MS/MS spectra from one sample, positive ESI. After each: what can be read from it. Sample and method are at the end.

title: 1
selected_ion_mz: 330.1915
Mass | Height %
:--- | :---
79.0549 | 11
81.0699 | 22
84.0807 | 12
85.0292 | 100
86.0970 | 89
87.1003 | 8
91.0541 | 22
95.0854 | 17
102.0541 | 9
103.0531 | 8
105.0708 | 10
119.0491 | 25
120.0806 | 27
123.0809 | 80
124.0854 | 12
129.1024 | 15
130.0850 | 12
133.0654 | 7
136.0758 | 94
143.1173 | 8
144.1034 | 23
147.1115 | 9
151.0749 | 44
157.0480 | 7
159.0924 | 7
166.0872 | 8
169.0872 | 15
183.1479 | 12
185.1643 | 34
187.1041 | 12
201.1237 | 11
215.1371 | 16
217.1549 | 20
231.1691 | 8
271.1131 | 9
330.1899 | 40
Probably CAR 9:2;O2, C16H27NO6, as [M+H]+. RT = 222 s.
Assigned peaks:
m/z 330.1899 C16H28NO6+ precursor
m/z 166.0872 C9H12NO2+ loss of C7H16O4
m/z 151.0749 C9H11O2+ loss of C7H17NO4
m/z 136.0758 C8H10NO+ loss of C8H18O5
m/z 133.0654 C9H9O+ loss of C7H19NO5
m/z 123.0809 C8H11O+
m/z 120.0806 C8H10N+
m/z 119.0491 C8H7O+
m/z 105.0708 C8H9+
m/z 102.0541 C4H8NO2+
m/z 95.0854 C7H11+
m/z 91.0541 C7H7+
m/z 86.0970 C5H12N+
m/z 85.0292 C4H5O2+
m/z 84.0807 C5H10N+
m/z 81.0699 C6H9+
m/z 79.0549 C6H7+

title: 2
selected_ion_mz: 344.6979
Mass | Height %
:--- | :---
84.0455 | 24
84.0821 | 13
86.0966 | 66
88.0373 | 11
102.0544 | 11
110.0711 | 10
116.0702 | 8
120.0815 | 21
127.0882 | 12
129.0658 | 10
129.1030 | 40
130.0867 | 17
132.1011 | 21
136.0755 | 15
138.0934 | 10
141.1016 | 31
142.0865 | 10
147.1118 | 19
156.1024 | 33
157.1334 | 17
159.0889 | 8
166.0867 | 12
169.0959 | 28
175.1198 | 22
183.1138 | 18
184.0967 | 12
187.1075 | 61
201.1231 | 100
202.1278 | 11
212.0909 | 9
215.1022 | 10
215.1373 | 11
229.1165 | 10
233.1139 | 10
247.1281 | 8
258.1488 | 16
By mass alone: 142.0865 C7H12NO2+, 136.0755 C8H10NO+, 130.0867 C6H12NO2+, 129.0658 C5H9N2O2+, 116.0702 C5H10NO2+, 110.0711 C5H8N3+, 102.0544 C4H8NO2+, 86.0966 C5H12N+. RT = 214 s

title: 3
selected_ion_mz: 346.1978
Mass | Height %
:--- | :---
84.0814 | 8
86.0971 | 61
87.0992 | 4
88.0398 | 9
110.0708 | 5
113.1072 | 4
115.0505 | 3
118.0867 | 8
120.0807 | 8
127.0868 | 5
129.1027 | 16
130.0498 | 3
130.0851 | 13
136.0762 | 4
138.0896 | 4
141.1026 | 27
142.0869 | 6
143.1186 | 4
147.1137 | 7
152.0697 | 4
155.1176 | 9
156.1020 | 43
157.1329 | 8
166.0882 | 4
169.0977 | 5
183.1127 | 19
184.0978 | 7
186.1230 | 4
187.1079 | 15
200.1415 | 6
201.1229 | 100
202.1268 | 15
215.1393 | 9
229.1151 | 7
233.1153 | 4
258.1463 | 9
Tentatively Asp-Leu-Val, CC(C)CC(NC(=O)C(N)CC(=O)O)C(=O)NC(C(=O)O)C(C)C or a related isomer (C15H27N3O6, [M+H]+). RT = 212 s.
Assigned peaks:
m/z 215.1393 C10H19N2O3+ loss of C5H9NO3
m/z 201.1229 C9H17N2O3+ loss of C6H11NO3
m/z 187.1079 C8H15N2O3+ loss of C7H13NO3
m/z 186.1230 C8H16N3O2+ loss of C7H12O4
m/z 184.0978 C9H14NO3+ loss of C6H14N2O3
m/z 183.1127 C9H15N2O2+ loss of C6H13NO4
m/z 169.0977 C8H13N2O2+ loss of C7H15NO4
m/z 157.1329 C8H17N2O+ loss of C7H11NO5
m/z 156.1020 C8H14NO2+ loss of C7H14N2O4
m/z 155.1176 C8H15N2O+ loss of C7H13NO5
m/z 152.0697 C8H10NO2+ loss of C7H18N2O4
m/z 147.1137 C6H15N2O2+ loss of C9H13NO4
m/z 142.0869 C7H12NO2+
m/z 141.1026 C7H13N2O+
m/z 136.0762 C8H10NO+
m/z 129.1027 C6H13N2O+
m/z 127.0868 C6H11N2O+
m/z 120.0807 C8H10N+
m/z 118.0867 C5H12NO2+
m/z 110.0708 C5H8N3+
m/z 88.0398 C3H6NO2+
m/z 86.0971 C5H12N+
m/z 84.0814 C5H10N+
Structure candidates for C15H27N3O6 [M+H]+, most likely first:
Asp-Leu-Val, CC(C)CC(NC(=O)C(N)CC(=O)O)C(=O)NC(C(=O)O)C(C)C: 0.08
Asp-Ile-Val, CCC(C)C(NC(=O)C(N)CC(=O)O)C(=O)NC(C(=O)O)C(C)C: 0.07
not listed: 0.85

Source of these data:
Species: Kyphosus cinerascens
Mass spectrometer: maXis
Preparation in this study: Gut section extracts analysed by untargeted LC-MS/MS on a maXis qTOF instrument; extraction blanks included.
Study design: Untargeted metabolomics of gut sections from Kyphosus fish fed monodiets of seaweeds (Sargassum, Gracilaria or a mixture) in captivity, compared with wild-caught fish. The design compares diets and gut sections.
Treatment: wild diet
Setting: wild-caught
Material: gut (foregut or midgut)
Dataset: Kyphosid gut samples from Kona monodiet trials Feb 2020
